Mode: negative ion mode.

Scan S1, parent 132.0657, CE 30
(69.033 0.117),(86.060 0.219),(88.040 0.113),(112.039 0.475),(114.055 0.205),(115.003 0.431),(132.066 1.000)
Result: Ion formula C5H10NO3-; adduct and structure open. Eluted at 7.7 min.

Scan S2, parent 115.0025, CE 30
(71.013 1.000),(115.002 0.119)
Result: Likely Malic acid, O=C(O)CC(O)C(=O)O (C4H6O5, [M-H-H2O]-). Another ion of the same compound would help confirm this. Eluted at 7.8 min.
Peaks:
- 115.002 precursor
- 71.013 C3H3O2- loss of CO2

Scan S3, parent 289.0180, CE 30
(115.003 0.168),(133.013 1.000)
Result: Ion formula probably C10H9O10-. Eluted at 7.7 min.
Possible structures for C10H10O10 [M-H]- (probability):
- O=CCC1(O)CC(=O)OC(C(=O)O)CC(=O)OOC1=O: 0.10
- 1,4,7,10,13-pentaoxacyclopentadecane-2,5,8,11,14-pentone, O=C1COC(=O)COC(=O)COC(=O)COC(=O)CO1: 0.04
- not listed: 0.86
Peaks:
- 133.013 C4H5O5- loss of C6H4O5
- 115.003 C4H3O4- loss of C6H6O6

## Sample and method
Species: Arabidopsis thaliana
Instrument: Thermo Q Exactive HF hybrid Orbitrap
Sample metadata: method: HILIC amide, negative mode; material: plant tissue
Data set: Arabidopsis Nit1 knockout metabolomics
Accession: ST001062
